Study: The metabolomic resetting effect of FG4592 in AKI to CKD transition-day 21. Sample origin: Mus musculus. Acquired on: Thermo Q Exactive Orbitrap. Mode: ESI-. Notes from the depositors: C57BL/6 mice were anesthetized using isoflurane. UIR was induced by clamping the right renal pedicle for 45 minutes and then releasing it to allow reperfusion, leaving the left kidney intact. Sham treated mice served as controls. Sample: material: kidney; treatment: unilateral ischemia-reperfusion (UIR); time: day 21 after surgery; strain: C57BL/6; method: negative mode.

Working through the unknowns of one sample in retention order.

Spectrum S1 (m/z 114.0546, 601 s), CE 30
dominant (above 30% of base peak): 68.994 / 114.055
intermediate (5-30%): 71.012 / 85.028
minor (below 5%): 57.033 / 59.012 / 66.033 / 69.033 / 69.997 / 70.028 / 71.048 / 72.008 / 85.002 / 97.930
Likely formula C5H9NO2 ([M-H]-, ion C5H8NO2-).

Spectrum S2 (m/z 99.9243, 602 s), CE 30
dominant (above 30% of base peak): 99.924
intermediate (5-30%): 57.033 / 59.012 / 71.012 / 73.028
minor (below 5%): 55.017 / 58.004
No confident formula. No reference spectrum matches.

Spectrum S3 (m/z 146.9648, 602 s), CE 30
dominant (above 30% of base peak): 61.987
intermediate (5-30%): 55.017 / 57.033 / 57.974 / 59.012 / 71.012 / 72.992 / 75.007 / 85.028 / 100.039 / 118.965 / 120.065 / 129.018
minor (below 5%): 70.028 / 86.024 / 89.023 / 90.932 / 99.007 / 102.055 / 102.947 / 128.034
No confident formula. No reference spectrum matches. The spectrum may be mixed.

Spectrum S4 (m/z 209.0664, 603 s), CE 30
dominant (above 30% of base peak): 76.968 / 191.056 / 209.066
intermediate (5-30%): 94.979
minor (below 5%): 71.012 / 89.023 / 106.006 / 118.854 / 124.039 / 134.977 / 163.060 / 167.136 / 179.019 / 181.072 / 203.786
Losses from the precursor: H2O to 191.056. Low-mass fragments fit 89.023 C3H5O3-, 71.012 C3H3O2-. No confident formula. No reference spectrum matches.

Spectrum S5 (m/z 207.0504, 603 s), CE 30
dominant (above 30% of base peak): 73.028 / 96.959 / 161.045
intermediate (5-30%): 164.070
Composition C7H11O7-; not identified further.
Peak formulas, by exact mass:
- 73.028 = C3H5O2-
- 161.045 = C6H9O5- loss of CH2O2

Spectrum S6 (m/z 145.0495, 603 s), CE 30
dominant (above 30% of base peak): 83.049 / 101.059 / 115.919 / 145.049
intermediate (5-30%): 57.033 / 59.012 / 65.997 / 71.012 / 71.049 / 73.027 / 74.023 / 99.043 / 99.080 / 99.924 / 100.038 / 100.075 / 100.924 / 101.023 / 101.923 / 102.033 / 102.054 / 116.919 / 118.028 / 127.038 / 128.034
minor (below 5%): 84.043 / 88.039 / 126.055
Composition C6H9O4-; not identified further.

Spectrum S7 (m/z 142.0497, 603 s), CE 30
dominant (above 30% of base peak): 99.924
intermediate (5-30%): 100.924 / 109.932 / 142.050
Reads as inorganic or metal-containing ion. The spectrum may be mixed.

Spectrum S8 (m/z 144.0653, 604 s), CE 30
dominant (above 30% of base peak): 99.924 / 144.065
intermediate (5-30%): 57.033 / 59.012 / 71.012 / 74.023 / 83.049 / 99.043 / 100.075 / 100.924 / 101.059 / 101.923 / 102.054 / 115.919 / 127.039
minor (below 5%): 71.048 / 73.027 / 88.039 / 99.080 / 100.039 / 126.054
Composition C6H10NO3-; not identified further. The spectrum may be mixed.
